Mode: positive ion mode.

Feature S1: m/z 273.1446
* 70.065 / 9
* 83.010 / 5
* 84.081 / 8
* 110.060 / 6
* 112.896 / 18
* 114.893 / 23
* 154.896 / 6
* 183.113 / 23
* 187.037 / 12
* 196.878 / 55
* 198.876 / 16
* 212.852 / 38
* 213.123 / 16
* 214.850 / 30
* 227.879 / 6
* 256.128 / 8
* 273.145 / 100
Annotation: The ion is C12H21N2O5+. A better scan would help confirm this. Retention time: 0.3 min.

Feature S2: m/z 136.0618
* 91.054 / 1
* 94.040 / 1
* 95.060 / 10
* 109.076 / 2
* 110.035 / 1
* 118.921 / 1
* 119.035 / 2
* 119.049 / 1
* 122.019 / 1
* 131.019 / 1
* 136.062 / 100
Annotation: The ion is C5H6N5+. Retention time: 0.3 min.

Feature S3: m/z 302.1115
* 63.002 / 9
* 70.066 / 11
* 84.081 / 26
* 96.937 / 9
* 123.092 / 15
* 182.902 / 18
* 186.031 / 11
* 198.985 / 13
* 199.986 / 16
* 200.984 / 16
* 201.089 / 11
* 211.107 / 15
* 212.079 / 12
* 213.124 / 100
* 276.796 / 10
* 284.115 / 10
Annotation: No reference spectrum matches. Formula: undetermined. By mass alone: 123.092 C7H11N2+, 84.081 C5H10N+, 70.066 C4H8N+. Commonly read as 84.081 (lysine or pipecolate immonium), though other structures fit. Retention time: 0.3 min.

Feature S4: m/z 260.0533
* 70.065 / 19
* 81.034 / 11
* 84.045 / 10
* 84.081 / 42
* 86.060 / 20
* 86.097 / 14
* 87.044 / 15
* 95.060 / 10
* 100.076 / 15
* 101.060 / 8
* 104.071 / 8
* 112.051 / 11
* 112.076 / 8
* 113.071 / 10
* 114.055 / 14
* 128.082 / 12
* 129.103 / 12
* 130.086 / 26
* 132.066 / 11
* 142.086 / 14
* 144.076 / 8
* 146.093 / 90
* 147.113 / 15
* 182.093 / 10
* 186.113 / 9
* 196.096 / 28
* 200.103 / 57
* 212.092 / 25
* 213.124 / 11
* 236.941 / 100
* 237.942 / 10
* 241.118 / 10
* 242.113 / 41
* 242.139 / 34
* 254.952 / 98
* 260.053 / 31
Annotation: Ion formula probably C6H15NO8P+. The call may need more than this one scan. Retention time: 0.3 min.

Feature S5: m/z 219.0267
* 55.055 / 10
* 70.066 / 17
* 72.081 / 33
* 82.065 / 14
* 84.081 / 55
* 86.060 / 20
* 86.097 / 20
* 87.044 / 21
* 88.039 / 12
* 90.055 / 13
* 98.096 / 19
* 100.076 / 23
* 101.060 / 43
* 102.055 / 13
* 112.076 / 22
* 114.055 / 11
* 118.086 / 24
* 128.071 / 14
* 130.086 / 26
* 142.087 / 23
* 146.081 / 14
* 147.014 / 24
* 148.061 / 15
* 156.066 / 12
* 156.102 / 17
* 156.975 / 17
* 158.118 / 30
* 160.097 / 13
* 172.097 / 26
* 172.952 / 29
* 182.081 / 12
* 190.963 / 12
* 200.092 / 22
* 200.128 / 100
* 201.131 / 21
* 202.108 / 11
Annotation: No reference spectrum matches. Formula: undetermined. By mass alone: 114.055 C5H8NO2+, 102.055 C4H8NO2+, 90.055 C3H8NO2+, 88.039 C3H6NO2+, 86.060 C4H8NO+, 70.066 C4H8N+. Commonly read as 70.066 (proline immonium), though other structures fit. Retention time: 0.3 min.

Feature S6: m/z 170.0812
* 108.045 / 6 "C6H6NO+ (C2H6O2 lost)"
* 126.055 / 6 "C6H8NO2+ (C2H4O lost)"
* 134.060 / 24 "C8H8NO+ (2 H2O lost)"
* 152.071 / 100 "C8H10NO2+ (H2O lost)"
* 153.075 / 5
* 170.081 / 40 "precursor"
Annotation: [M+H]+ of C8H11NO3, probably pyridoxine, Cc1ncc(CO)c(CO)c1O. Class: Pyridines and derivatives. Retention time: 0.3 min.
Ranked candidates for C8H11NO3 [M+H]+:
  pyridoxine, Cc1ncc(CO)c(CO)c1O (80%)
  none of these (20%)

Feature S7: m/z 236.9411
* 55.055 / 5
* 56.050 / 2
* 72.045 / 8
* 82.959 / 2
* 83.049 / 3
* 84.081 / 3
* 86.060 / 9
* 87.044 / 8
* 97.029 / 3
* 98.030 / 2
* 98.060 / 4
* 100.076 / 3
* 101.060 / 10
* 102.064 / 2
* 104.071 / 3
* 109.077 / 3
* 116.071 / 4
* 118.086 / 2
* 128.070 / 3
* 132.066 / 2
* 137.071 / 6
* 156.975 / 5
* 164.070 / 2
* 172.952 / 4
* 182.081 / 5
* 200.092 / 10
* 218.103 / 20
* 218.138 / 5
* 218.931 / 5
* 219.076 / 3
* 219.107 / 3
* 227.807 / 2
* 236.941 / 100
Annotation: Reads as inorganic or metal-containing ion. A better scan would help confirm this. Retention time: 0.3 min.

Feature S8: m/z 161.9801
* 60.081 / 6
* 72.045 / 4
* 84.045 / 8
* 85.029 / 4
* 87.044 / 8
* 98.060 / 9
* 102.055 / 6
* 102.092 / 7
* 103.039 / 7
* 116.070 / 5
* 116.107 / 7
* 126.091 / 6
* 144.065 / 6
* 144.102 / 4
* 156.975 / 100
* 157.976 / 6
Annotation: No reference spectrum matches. Formula: undetermined. Retention time: 0.3 min.

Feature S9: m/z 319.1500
* 70.066 / 3 "C4H8N+"
* 72.081 / 3 "C4H10N+"
* 84.081 / 7 "C5H10N+"
* 116.071 / 4 "C5H10NO2+"
* 128.070 / 5 "C6H10NO2+"
* 130.086 / 3 "C6H12NO2+"
* 137.071 / 4 "C7H9N2O+"
* 139.087 / 6 "C7H11N2O+"
* 204.937 / 3
* 228.111 / 5 "C10H16N2O4+•"
* 229.119 / 34 "C10H17N2O4+ (C3H6O3 lost)"
* 238.940 / 4
* 256.948 / 8
* 270.701 / 3
* 300.144 / 4
* 316.676 / 4
* 319.150 / 100 "precursor"
Annotation: Ion formula probably C13H23N2O7+. A better scan would help confirm this. Retention time: 0.3 min.

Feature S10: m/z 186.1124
* 70.066 / 7 "C4H8N+"
* 82.065 / 1 "C5H8N+"
* 84.045 / 4 "C4H6NO+"
* 84.081 / 6 "C5H10N+"
* 87.044 / 1 "C4H7O2+ (C5H9NO lost)"
* 94.065 / 2 "C6H8N+ (C3H8O3 lost)"
* 96.045 / 2 "C5H6NO+ (C4H10O2 lost)"
* 98.060 / 2 "C5H8NO+ (C4H8O2 lost)"
* 99.044 / 1 "C5H7O2+ (C4H9NO lost)"
* 100.076 / 2 "C5H10NO+ (C4H6O2 lost)"
* 112.076 / 2 "C6H10NO+ (C3H6O2 lost)"
* 114.055 / 1 "C5H8NO2+ (C4H8O lost)"
* 116.071 / 8 "C5H10NO2+ (C4H6O lost)"
* 122.060 / 4 "C7H8NO+ (C2H8O2 lost)"
* 122.097 / 1 "C8H12N+ (CH2O2 + H2O lost)"
* 124.076 / 3 "C7H10NO+ (C2H6O2 lost)"
* 125.071 / 2
* 126.055 / 5 "C6H8NO2+ (C3H8O lost)"
* 126.092 / 3 "C7H12NO+ (C2H4O2 lost)"
* 128.071 / 6 "C6H10NO2+ (C3H6O lost)"
* 138.055 / 9 "C7H8NO2+ (C2H8O lost)"
* 140.071 / 5 "C7H10NO2+ (C2H6O lost)"
* 140.081 / 1
* 140.107 / 9 "C8H14NO+ (CH2O2 lost)"
* 141.066 / 2
* 141.102 / 2
* 142.087 / 4 "C7H12NO2+ (C2H4O lost)"
* 144.066 / 4 "C6H10NO3+ (C3H6 lost)"
* 150.056 / 3
* 154.942 / 2
* 167.082 / 1
* 168.066 / 4
* 168.102 / 19 "C9H14NO2+ (H2O lost)"
* 169.097 / 1
* 172.952 / 6
* 186.112 / 100 "precursor"
Annotation: C9H16NO3+; most likely C9H15NO3 as [M+H]+. No structure assigned. Retention time: 0.3 min.

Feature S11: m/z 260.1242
* 70.066 / 4 "C4H8N+"
* 84.045 / 3 "C4H6NO+"
* 84.081 / 28 "C5H10N+"
* 86.060 / 6 "C4H8NO+"
* 86.097 / 13 "C5H12N+"
* 87.044 / 6 "C4H7O2+"
* 96.081 / 2 "C6H10N+"
* 98.060 / 3 "C5H8NO+"
* 98.984 / 4
* 100.076 / 5 "C5H10NO+"
* 101.060 / 4 "C5H9O2+"
* 104.071 / 3 "C4H10NO2+"
* 112.076 / 2 "C6H10NO+"
* 114.056 / 4 "C5H8NO2+"
* 128.071 / 4 "C6H10NO2+"
* 129.102 / 7 "C6H13N2O+"
* 130.050 / 4 "C5H8NO3+"
* 130.086 / 5 "C6H12NO2+"
* 140.071 / 2 "C7H10NO2+"
* 142.086 / 4 "C7H12NO2+"
* 146.093 / 17 "C5H12N3O2+"
* 147.077 / 5 "C5H11N2O3+"
* 147.113 / 5 "C6H15N2O2+"
* 160.097 / 2 "C7H14NO3+"
* 196.096 / 2
* 198.089 / 2
* 200.104 / 16 "C8H14N3O3+ (C2H4O2 lost)"
* 200.130 / 2
* 213.123 / 3
* 228.098 / 4 "C9H14N3O4+ (CH4O lost)"
* 236.941 / 10
* 242.113 / 9 "C10H16N3O4+ (H2O lost)"
* 242.140 / 8
* 243.171 / 4
* 254.952 / 7
* 260.124 / 100 "precursor"
Annotation: C10H18N3O5+; most likely C10H17N3O5 as [M+H]+. No structure assigned. Class: Carboxylic acids and derivatives. Retention time: 0.3 min.

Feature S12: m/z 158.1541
* 56.965 / 2
* 57.070 / 2 "C4H9+"
* 58.066 / 24 "C3H8N+"
* 70.066 / 13 "C4H8N+ (C5H12O lost)"
* 72.081 / 3 "C4H10N+ (C5H10O lost)"
* 84.081 / 8 "C5H10N+ (C4H10O lost)"
* 85.065 / 2 "C5H9O+ (C4H11N lost)"
* 86.061 / 4 "C4H8NO+ (C5H12 lost)"
* 87.044 / 2
* 97.008 / 2
* 98.060 / 6
* 98.097 / 8 "C6H12N+ (C3H8O lost)"
* 98.975 / 2
* 100.076 / 3 "C5H10NO+ (C4H10 lost)"
* 101.060 / 2
* 102.092 / 5 "C5H12NO+ (C4H8 lost)"
* 106.992 / 3
* 111.092 / 2
* 112.076 / 8
* 112.087 / 9
* 112.112 / 5 "C7H14N+ (C2H6O lost)"
* 113.071 / 5
* 114.055 / 2
* 115.087 / 2
* 116.071 / 4
* 123.117 / 6 "C9H15+ (H2O + NH3 lost)"
* 125.002 / 7
* 126.103 / 3
* 130.086 / 2
* 130.982 / 2
* 135.004 / 2
* 140.071 / 11
* 140.107 / 6
* 142.122 / 2
* 144.998 / 2
* 158.154 / 100 "precursor"
Annotation: Tentatively 2,2,6,6-Tetramethyl-4-piperidinol, CC1(C)CC(O)CC(C)(C)N1 (C9H19NO, [M+H]+). Retention time: 0.4 min.
Ranked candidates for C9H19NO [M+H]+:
  2,2,6,6-Tetramethyl-4-piperidinol, CC1(C)CC(O)CC(C)(C)N1 (63%)
  none of these (37%)

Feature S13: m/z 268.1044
* 136.062 / 100 "C5H6N5+ protonated adenine"
* 150.055 / 48 "C8H8NO2+"
* 151.059 / 11
* 268.105 / 9 "precursor"
Annotation: [M+H]+ of C10H13N5O4, probably Adenosine, Nc1ncnc2c1ncn2C1OC(CO)C(O)C1O. Class: Purine nucleosides. Retention time: 0.4 min.
Ranked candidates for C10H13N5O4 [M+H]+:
  Adenosine, Nc1ncnc2c1ncn2C1OC(CO)C(O)C1O (76%)
  none of these (24%)

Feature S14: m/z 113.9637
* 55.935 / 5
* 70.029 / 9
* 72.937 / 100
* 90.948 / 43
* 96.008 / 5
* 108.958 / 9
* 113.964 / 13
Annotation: Probably not a sample metabolite as such: iron adduct ion, FeC2H4NO+. Retention time: 0.4 min.

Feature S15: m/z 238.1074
* 55.055 / 24 "C4H7+"
* 59.050 / 4 "C3H7O+"
* 70.066 / 4 "C4H8N+"
* 72.081 / 3 "C4H10N+"
* 80.050 / 4 "C5H6N+"
* 83.049 / 10 "C5H7O+"
* 84.081 / 6 "C5H10N+"
* 87.044 / 14 "C4H7O2+"
* 101.060 / 40 "C5H9O2+"
* 108.081 / 11 "C7H10N+"
* 109.076 / 5
* 110.060 / 9 "C6H8NO+"
* 120.045 / 6 "C7H6NO+"
* 128.072 / 4 "C6H10NO2+"
* 137.071 / 6
* 138.055 / 76 "C7H8NO2+"
* 138.092 / 7 "C8H12NO+"
* 139.060 / 4
* 146.060 / 16 "C9H8NO+ (C3H8O3 lost)"
* 152.071 / 14 "C8H10NO2+ (C4H6O2 lost)"
* 166.086 / 6 "C9H12NO2+ (C3H4O2 lost)"
* 172.953 / 4
* 178.049 / 4
* 191.118 / 4
* 192.065 / 6 "C10H10NO3+ (C2H6O lost)"
* 192.102 / 11 "C11H14NO2+ (CH2O2 lost)"
* 193.098 / 5
* 194.081 / 4 "C10H12NO3+ (C2H4O lost)"
* 202.087 / 4 "C12H12NO2+ (2 H2O lost)"
* 219.076 / 6
* 220.059 / 4
* 220.097 / 7 "C12H14NO3+ (H2O lost)"
* 221.059 / 4
* 221.095 / 4
* 222.076 / 4 "C11H12NO4+ (CH4 lost)"
* 238.107 / 100 "precursor"
Annotation: C12H16NO4+; most likely C12H15NO4 as [M+H]+. No structure assigned. Retention time: 0.4 min.

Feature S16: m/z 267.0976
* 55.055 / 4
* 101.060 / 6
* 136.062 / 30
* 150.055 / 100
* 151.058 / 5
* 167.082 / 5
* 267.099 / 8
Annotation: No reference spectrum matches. Formula: undetermined. By mass alone: 167.082 C8H11N2O2+, 136.062 C5H6N5+, 101.060 C5H9O2+. Commonly read as 136.062 (protonated adenine), though other structures fit. Retention time: 0.4 min.

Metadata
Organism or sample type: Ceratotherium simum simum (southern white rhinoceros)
Acquired on: Q Exactive
Preparation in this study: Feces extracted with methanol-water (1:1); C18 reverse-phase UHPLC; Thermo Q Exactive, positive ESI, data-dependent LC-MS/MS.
Material: feces
Latitude and longitude as deposited: 32.88 N, 117.23 W
Extract: methanol-water (1:1)
Sex: female
Setting: zoo
Method: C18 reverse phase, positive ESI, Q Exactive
Health: healthy
Study: SD Zoo - Rhino fecal samples 2019
Tags: Rhino, fecal
Accession: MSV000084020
